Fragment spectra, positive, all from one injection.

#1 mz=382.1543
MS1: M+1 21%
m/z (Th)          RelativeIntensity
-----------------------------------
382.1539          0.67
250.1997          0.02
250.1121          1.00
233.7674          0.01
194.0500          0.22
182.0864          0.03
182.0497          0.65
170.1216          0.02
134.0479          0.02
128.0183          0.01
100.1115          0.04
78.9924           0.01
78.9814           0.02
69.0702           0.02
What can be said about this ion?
[M+H]+ of C16H23N5O4S, probably CSc1nc(NCC=C(C)C)c2ncn(C3OC(CO)C(O)C3O)c2n1. Likely class: Purine nucleosides. (p = 0.77). tR 706 s. Collision energy 32.
Peaks:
- 382.1539 precursor
- 250.1121 C11H16N5S+ from *n1cnc2c(NCC=C(C)C)nc(SC)nc21
- 194.0500 C7H8N5S+ (loss of C9H16O4)
- 182.0497 C6H8N5S+
- 100.1115 C6H14N+
Chance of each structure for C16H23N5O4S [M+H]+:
- 0.77 CSc1nc(NCC=C(C)C)c2ncn(C3OC(CO)C(O)C3O)c2n1
- 0.23 something else

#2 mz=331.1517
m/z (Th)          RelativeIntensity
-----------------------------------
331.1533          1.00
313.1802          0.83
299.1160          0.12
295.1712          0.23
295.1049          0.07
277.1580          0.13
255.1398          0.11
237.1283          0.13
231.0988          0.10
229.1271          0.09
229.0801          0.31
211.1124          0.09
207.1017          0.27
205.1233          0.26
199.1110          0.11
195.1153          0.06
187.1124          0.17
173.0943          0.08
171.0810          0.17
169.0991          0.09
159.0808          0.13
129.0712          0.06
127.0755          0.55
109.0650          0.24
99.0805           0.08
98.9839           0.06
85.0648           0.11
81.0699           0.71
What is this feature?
Ion formula C17H24NaO5+; adduct and structure open. Another ion of the same compound would help confirm this. (p = 0.96) The spectrum may be mixed. tR 705 s. Collision energy 32.
Peaks:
- 331.1533 precursor
- 237.1283 C17H17O+ (loss of H7NaO4)
- 231.0988 C12H16NaO3+ (loss of C5H8O2)
- 211.1124 C15H15O+ (loss of C2H9NaO4)
- 207.1017 C12H15O3+ (loss of C5H9NaO2)
- 205.1233 C13H17O2+ (loss of C4H7NaO3)
- 199.1110 C14H15O+ (loss of C3H9NaO4)
- 187.1124 C13H15O+ (loss of C4H9NaO4)
- 173.0943 C10H14NaO+ (loss of C7H10O4)
- 171.0810 C12H11O+ (loss of C5H13NaO4)
- 159.0808 C11H11O+ (loss of C6H13NaO4)
- 127.0755 C7H11O2+
- 109.0650 C7H9O+
- 99.0805 C6H11O+
- 85.0648 C5H9O+
- 81.0699 C6H9+

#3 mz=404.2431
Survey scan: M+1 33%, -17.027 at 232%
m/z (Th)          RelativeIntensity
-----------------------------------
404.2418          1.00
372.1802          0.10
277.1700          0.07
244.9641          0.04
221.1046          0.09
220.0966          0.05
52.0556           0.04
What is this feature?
Ion formula C23H34NO5+; adduct and structure open. This scan alone may not settle the call. tR 702 s. Collision energy 32.

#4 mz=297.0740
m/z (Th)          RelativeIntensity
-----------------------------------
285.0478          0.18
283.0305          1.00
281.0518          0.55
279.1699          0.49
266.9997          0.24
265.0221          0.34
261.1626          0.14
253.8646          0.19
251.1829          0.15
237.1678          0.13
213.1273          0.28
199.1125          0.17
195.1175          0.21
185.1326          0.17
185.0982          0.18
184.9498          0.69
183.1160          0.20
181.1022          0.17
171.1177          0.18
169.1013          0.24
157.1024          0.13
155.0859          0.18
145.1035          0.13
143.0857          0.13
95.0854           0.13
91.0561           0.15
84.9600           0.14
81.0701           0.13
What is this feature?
Low-mass fragments fit 169.1013 C13H13+, 155.0859 C12H11+, 143.0857 C11H11+, 95.0854 C7H11+, 81.0701 C6H9+. No formula scored well. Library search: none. The spectrum may be mixed. tR 702 s. Collision energy 32.

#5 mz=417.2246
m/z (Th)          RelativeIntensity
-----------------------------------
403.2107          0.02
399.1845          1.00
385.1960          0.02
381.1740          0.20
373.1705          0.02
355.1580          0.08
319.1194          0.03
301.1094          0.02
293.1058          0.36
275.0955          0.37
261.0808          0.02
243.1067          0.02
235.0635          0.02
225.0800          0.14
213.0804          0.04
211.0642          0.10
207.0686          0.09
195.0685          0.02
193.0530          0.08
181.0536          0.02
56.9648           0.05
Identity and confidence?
Tentative composition C22H34NaO6+. Another ion of the same compound would help confirm this. The spectrum may be mixed. tR 702 s. Collision energy 32.

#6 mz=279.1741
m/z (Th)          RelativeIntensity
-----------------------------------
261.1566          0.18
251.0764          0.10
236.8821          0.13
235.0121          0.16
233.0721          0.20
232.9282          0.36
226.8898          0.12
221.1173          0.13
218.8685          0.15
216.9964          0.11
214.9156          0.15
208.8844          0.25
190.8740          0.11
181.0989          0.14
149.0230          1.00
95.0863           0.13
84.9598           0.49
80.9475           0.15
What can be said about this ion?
Ion formula C20H23O+; adduct and structure open. This scan alone may not settle the call. Some main peaks are unassigned, so the spectrum may be mixed. The spectrum may be mixed. tR 702 s. Collision energy 32.

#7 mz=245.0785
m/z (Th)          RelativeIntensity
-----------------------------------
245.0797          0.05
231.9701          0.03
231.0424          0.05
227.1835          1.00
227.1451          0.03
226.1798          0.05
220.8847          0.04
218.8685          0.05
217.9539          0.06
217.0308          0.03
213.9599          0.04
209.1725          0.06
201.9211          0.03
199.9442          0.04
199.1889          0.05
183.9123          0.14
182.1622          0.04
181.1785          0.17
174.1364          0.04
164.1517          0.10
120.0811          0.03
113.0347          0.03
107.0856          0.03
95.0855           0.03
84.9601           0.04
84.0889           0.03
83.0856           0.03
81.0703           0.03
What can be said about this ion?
Ion formula C12H14NaO4+; adduct and structure open. Another ion of the same compound would help confirm this. Some main peaks are unassigned, so the spectrum may be mixed. The spectrum may be mixed. tR 703 s. Collision energy 32.

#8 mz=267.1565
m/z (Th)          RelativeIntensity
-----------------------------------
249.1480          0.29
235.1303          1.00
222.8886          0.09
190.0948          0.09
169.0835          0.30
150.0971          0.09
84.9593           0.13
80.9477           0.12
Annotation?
Mass differences fit CH4O to 235.1303. No formula scored well. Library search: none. The spectrum may be mixed. tR 705 s. Collision energy 32.

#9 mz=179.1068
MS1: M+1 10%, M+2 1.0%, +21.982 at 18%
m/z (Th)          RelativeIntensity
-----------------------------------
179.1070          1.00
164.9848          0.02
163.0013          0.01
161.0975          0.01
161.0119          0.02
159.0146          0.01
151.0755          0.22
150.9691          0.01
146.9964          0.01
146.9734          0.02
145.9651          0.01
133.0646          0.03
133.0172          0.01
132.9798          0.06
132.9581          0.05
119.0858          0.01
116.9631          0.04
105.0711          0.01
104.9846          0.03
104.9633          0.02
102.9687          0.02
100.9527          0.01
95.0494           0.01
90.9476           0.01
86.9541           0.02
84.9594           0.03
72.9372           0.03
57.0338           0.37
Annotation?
Ion C11H15O2+, likely [M+H]+ of C11H14O2; structure open. (p = 0.90). tR 706 s. Collision energy 32.
Peaks:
- 179.1070 precursor
- 151.0755 C9H11O2+ (loss of C2H4)
- 133.0646 C9H9O+ (loss of C2H6O)
- 57.0338 C3H5O+ (loss of C8H10O)
Chance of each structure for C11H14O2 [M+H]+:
- 0.19 1-(4-ethoxyphenyl)propan-1-one, CCOc1ccc(C(=O)CC)cc1
- 0.81 something else

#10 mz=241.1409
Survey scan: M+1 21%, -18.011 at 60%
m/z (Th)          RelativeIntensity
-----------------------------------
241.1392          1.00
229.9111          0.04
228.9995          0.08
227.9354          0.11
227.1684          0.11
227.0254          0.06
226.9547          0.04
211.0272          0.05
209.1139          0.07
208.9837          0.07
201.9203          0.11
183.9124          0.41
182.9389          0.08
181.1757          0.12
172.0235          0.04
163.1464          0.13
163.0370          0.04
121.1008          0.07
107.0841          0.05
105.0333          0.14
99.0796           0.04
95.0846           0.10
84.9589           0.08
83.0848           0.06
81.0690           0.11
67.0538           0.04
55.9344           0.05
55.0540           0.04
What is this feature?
Mass differences fit CH4O to 209.1139. Low-mass fragments fit 55.0540 C4H7+. No formula scored well. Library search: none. tR 704 s. Collision energy 32.

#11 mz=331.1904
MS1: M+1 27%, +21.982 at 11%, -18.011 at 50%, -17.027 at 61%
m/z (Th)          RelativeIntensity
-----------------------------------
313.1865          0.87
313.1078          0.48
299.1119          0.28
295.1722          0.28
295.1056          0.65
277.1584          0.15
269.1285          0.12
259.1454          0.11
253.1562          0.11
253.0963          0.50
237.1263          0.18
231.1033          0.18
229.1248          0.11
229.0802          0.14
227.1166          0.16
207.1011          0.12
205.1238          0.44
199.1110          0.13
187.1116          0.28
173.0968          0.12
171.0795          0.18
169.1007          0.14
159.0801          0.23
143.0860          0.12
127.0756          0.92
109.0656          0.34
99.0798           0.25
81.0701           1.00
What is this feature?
Mass differences fit 3 H2O to 277.1584. Low-mass fragments fit 169.1007 C13H13+, 143.0860 C11H11+, 127.0756 C7H11O2+, 81.0701 C6H9+. No formula scored well. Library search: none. tR 703 s. Collision energy 32.

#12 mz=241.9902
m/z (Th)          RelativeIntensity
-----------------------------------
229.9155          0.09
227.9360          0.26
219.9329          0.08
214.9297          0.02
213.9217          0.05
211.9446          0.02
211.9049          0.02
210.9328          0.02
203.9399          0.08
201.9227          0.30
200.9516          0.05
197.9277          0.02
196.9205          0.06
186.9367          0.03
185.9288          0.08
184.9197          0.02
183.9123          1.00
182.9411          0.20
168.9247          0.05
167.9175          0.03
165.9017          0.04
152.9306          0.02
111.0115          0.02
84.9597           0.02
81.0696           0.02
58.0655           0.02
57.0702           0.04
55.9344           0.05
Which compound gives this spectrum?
Reads as inorganic or metal-containing ion. (p = 0.80) The spectrum may be mixed. tR 707 s. Collision energy 32.

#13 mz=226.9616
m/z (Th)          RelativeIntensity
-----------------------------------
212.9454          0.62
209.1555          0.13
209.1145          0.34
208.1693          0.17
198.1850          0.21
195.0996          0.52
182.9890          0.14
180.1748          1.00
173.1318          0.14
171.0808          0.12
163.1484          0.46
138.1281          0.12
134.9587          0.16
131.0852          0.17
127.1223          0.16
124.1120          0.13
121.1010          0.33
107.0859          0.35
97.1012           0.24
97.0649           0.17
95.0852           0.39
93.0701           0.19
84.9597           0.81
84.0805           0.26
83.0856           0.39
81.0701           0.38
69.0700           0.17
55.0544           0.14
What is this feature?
No formula scored well. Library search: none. The spectrum may be mixed. tR 702 s. Collision energy 32.

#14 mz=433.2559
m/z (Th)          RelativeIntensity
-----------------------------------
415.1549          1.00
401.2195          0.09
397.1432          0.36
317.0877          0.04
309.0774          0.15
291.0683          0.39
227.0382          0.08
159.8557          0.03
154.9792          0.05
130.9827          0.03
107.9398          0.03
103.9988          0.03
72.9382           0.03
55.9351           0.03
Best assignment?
Ion formula C23H38NaO6+; adduct and structure open. This scan alone may not settle the call. Some main peaks are unassigned, so the spectrum may be mixed. The spectrum may be mixed. tR 703 s. Collision energy 32.

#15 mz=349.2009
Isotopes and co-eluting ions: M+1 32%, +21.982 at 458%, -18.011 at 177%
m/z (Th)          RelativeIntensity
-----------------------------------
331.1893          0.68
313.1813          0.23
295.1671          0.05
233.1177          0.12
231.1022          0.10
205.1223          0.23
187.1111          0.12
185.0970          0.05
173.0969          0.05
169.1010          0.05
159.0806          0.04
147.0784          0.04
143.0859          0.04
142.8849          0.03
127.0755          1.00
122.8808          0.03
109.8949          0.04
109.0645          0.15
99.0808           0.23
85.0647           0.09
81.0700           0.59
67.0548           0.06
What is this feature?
Low-mass fragments fit 169.1010 C13H13+, 127.0755 C7H11O2+, 109.0645 C7H9O+, 99.0808 C6H11O+, 85.0647 C5H9O+, 81.0700 C6H9+, 67.0548 C5H7+. No formula scored well. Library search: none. tR 703 s. Collision energy 32.

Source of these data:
Organism or sample type: Homo sapiens
Instrument: Thermo Q Exactive HF-X Orbitrap
Clinical group: normal semen quality
Birth outcome: Not-live birth
Material: seminal plasma
Sample: chromatography: Reversed phase; Acquity UPLC HSS T3 C18 (100 x 2.1mm, 1.8um); seminal quality: NSQ
Title: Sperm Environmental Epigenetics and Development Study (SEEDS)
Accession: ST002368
